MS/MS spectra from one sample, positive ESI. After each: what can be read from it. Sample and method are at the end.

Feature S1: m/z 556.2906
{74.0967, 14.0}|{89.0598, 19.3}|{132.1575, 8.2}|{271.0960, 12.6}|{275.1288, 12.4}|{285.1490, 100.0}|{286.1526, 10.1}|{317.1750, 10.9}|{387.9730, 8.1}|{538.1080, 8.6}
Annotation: Low-mass fragments fit 89.0598 C4H9O2+, 74.0967 C4H12N+. Commonly read as 89.0598 (polyethylene glycol unit), though other structures fit. No formula scored well. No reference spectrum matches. It comes off at 375 s.

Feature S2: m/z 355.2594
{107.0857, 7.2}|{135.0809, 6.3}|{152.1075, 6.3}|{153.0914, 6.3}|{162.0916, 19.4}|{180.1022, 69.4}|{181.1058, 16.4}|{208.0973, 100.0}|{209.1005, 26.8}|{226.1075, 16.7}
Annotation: Likely formula C19H31NO4 ([M+NH4]+, ion C19H35N2O4+). Much of the strong signal is not assigned to this ion. It comes off at 377 s.

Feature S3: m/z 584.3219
{74.0967, 13.6} C4H12N+|{89.0597, 6.7}|{97.0651, 6.1} C6H9O+|{133.0868, 4.1}|{243.1009, 5.7}|{271.0975, 9.2} C16H15O4+|{285.1489, 100.0} C18H21O3+|{286.1515, 10.4}|{317.1752, 12.7} C19H25O4+
Annotation: Tentative composition C33H46NO8+. It comes off at 377 s.

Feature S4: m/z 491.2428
{293.1173, 100.0} C19H17O3+|{294.1207, 36.9}|{317.1541, 16.7} C22H21O2+|{321.1494, 13.5} C21H21O3+|{334.1569, 30.1} C22H22O3+•|{335.1629, 47.3}|{336.1693, 11.8}|{386.2263, 17.7}|{401.2480, 50.0} C28H33O2+ loss of C2H2O4|{402.2516, 34.1}
Annotation: Tentative composition C30H35O6+. It comes off at 369 s.

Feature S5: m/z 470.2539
{97.0649, 47.3} C6H9O+|{125.0599, 46.6} C7H9O2+|{243.0656, 23.9} C14H11O4+|{285.1125, 76.1} C17H17O4+|{286.1202, 88.5} C17H18O4+•|{287.1244, 17.8}|{310.1570, 26.2} C20H22O3+•|{313.1435, 25.5} C19H21O4+|{327.1591, 71.9} C20H23O4+|{328.1665, 100.0}
Annotation: Likely formula C27H32O6 ([M+NH4]+, ion C27H36NO6+). It comes off at 370 s.

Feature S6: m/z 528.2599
{165.0911, 27.6} C10H13O2+|{177.0910, 20.8} C11H13O2+|{219.1020, 27.0} C13H15O3+|{247.1331, 100.0} C15H19O3+|{275.1293, 19.3} C16H19O4+|{301.1074, 21.8} C17H17O5+|{301.1441, 33.0} C18H21O4+|{317.1391, 51.2} C18H21O5+|{319.1542, 86.1} C18H23O5+|{369.1697, 22.6} C22H25O5+
Annotation: Likely formula C29H34O8 ([M+NH4]+, ion C29H38NO8+). It comes off at 376 s.

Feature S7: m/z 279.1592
{57.0704, 23.0} C4H9+|{149.0236, 100.0} C8H5O3+|{150.0270, 16.5}
Annotation: Tentatively Dibutyl phthalate, CCCCOC(=O)c1ccccc1C(=O)OCCCC or a related isomer (C16H22O4, [M+H]+). It comes off at 368 s.
Ranked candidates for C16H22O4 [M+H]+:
- Dibutyl phthalate, CCCCOC(=O)c1ccccc1C(=O)OCCCC (55%)
- Diisobutyl phthalate, CC(C)COC(=O)c1ccccc1C(=O)OCC(C)C (11%)
- other (34%)

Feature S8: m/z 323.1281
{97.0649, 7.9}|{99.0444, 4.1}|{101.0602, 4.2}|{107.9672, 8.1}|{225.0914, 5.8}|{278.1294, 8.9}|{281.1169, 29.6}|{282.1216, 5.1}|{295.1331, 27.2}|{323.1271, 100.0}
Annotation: The ion is C20H19O4+. It comes off at 375 s.

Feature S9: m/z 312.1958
{91.0542, 4.3} C7H7+|{162.0913, 5.2} C10H12NO+|{164.1073, 78.8} C10H14NO+|{165.1104, 13.5}|{269.1411, 11.9} C17H19NO2+•|{270.1466, 6.8}|{271.1547, 4.5}|{284.1648, 8.6} C18H22NO2+ loss of C2H4|{297.1715, 6.0}|{312.1960, 100.0} C20H26NO2+ precursor
Annotation: Tentatively CC1=CC(=O)C(C(C)C)=CC1=Nc1cc(C(C)C)c(O)cc1C or a related isomer (C20H25NO2, [M+H]+). It comes off at 369 s.
Ranked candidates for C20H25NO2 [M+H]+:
- CC1=CC(=O)C(C(C)C)=CC1=Nc1cc(C(C)C)c(O)cc1C (42%)
- CC1=C(C)C(=Nc2c(C)c(C)c(O)c(C)c2C)C(C)=C(C)C1=O (5%)
- other (53%)

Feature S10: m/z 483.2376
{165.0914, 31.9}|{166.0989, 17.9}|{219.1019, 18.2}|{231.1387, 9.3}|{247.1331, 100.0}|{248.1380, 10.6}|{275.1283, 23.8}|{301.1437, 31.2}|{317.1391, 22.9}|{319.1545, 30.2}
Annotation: Formula candidates: C28H35O7+ (96% of fragment height). If C28H35O7+: assigned ions: 319.1545 C18H23O5+, 317.1391 C18H21O5+, 301.1437 C18H21O4+, 275.1283 C16H19O4+, 247.1331 C15H19O3+, 231.1387 C15H19O2+, 219.1019 C13H15O3+, 165.0914 C10H13O2+. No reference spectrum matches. It comes off at 376 s.

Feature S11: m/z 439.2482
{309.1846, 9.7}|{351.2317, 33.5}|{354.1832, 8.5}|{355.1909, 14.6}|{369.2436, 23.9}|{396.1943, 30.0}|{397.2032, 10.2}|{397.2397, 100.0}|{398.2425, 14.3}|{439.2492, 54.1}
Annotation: Likely formula C27H34O5 ([M+H]+, ion C27H35O5+). It comes off at 372 s.

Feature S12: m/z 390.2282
{57.0704, 8.8} C4H9+|{85.0650, 6.7} C5H9O+|{109.0651, 9.4} C7H9O+|{123.0807, 12.4}|{135.0443, 17.4} C8H7O2+|{149.0237, 24.1} C8H5O3+|{149.0966, 17.7} C10H13O+|{169.0861, 15.3} C9H13O3+|{177.0913, 100.0} C11H13O2+|{303.1242, 14.6} C17H19O5+ loss of C5H13N
Annotation: Tentative composition C22H32NO5+. It comes off at 372 s.
Ranked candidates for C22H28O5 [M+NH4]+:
- Pyrethrin II, C=CC=CCC1=C(C)C(OC(=O)C2C(C=C(C)C(=O)OC)C2(C)C)CC1=O (14%)
- other (86%)

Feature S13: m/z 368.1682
{194.0630, 2.6} C10H12NOS+|{218.0635, 11.9} C12H12NOS+|{219.0706, 9.3}|{324.3258, 1.9}|{325.1132, 21.1} C19H19NO2S+•|{326.1171, 11.2}|{335.1879, 3.8} C22H25NO2+•|{353.1458, 4.7} C21H23NO2S+•|{354.1487, 2.7}|{368.1682, 100.0} C22H26NO2S+ precursor
Annotation: Likely formula C22H25NO2S ([M+H]+, ion C22H26NO2S+). A better scan would help confirm this. It comes off at 376 s.

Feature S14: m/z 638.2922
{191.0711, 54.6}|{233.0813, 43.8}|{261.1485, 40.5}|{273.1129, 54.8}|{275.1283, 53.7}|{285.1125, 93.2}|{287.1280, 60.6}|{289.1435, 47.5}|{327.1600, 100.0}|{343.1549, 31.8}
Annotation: Formula candidates: C30H44N3O12+ (100% of fragment height). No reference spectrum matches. It comes off at 380 s.

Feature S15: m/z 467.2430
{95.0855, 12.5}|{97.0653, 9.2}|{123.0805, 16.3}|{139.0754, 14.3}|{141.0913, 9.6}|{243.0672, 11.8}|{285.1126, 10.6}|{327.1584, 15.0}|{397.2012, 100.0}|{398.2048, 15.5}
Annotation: Formula candidates: C28H35O6+ (65% of fragment height). If C28H35O6+: main product ions: 397.2012 C24H29O5+, 285.1126 C17H17O4+, 141.0913 C8H13O2+, 139.0754 C8H11O2+, 97.0653 C6H9O+, 95.0855 C7H11+. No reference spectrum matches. It comes off at 378 s.

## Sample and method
Species: Homo sapiens
Acquired on: Q Exactive
Preparation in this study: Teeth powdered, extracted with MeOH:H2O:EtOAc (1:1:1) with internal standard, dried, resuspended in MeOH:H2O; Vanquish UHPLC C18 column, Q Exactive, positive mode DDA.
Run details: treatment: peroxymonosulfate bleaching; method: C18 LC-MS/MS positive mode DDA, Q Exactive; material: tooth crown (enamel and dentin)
Title: phase 3 300 human teeth samples
Tags: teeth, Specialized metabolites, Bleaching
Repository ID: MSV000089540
